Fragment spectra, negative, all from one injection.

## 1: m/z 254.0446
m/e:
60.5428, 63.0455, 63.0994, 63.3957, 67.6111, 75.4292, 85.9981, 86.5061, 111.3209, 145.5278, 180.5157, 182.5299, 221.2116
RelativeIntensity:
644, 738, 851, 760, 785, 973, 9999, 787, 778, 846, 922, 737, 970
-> Imidacloprid, O=[N+]([O-])N=C1NCCN1Cc1ccc(Cl)nc1; C9H10ClN5O2, [M-H]-. No standard was run.

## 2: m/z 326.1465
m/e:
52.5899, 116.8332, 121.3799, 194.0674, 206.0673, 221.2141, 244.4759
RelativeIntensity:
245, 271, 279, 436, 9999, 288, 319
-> Composition C13H20N5O5-; not identified further. Another ion of the same compound would help confirm this.

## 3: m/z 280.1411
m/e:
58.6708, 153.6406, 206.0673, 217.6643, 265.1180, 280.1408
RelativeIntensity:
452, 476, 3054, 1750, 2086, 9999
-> C12H18N5O3-; most likely C12H19N5O3 as [M-H]-. No structure assigned.

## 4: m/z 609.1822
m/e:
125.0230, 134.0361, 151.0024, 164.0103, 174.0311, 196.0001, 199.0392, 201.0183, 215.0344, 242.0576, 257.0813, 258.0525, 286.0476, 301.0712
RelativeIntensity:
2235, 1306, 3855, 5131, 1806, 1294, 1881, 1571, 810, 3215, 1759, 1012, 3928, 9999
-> Assigned ions: 301.0712 C16H13O6-, 199.0392 C12H7O3-. Likely Hesperidin, COc1ccc(C2CC(=O)c3c(O)cc(OC4OC(COC5OC(C)C(O)C(O)C5O)C(O)C(O)C4O)cc3O2)cc1O or a close isomer (C28H34O15, [M-H]-). Confidence 0.86.
Possible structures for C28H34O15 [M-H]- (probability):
- Hesperidin, COc1ccc(C2CC(=O)c3c(O)cc(OC4OC(COC5OC(C)C(O)C(O)C5O)C(O)C(O)C4O)cc3O2)cc1O 0.47
- Neohesperidin, COc1ccc(C2CC(=O)c3c(O)cc(OC4OC(CO)C(O)C(O)C4OC4OC(C)C(O)C(O)C4O)cc3O2)cc1O 0.15
- Clematin, COc1cc(C2CC(=O)c3c(O)cc(OC4OC(COC5OC(C)C(O)C(O)C5O)C(O)C(O)C4O)cc3O2)ccc1O 0.03
- not listed 0.35

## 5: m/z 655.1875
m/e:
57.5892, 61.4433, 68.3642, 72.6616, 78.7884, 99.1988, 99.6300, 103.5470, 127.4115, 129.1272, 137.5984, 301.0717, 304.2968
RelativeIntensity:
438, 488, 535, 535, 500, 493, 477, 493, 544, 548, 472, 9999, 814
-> [M+HCOO]- of C28H34O15; a weak lead is Hesperidin, COc1ccc(C2CC(=O)c3c(O)cc(OC4OC(COC5OC(C)C(O)C(O)C5O)C(O)C(O)C4O)cc3O2)cc1O or something close to it. Confidence 0.52.
Possible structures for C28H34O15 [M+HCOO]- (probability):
- Hesperidin, COc1ccc(C2CC(=O)c3c(O)cc(OC4OC(COC5OC(C)C(O)C(O)C5O)C(O)C(O)C4O)cc3O2)cc1O 0.11
- not listed 0.89

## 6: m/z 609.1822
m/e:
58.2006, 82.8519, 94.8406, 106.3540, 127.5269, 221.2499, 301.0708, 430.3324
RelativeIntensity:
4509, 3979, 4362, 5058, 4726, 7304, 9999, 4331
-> [M-H]- of C28H34O15; a weak lead is Hesperidin, COc1ccc(C2CC(=O)c3c(O)cc(OC4OC(COC5OC(C)C(O)C(O)C5O)C(O)C(O)C4O)cc3O2)cc1O or something close to it. Much of the strong signal is not assigned to this ion.

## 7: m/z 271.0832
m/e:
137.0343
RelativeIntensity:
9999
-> Composition C13H11N4O3-; not identified further.

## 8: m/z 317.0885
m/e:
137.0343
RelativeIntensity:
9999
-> Composition C14H13N4O5-; not identified further. A better scan would help confirm this.
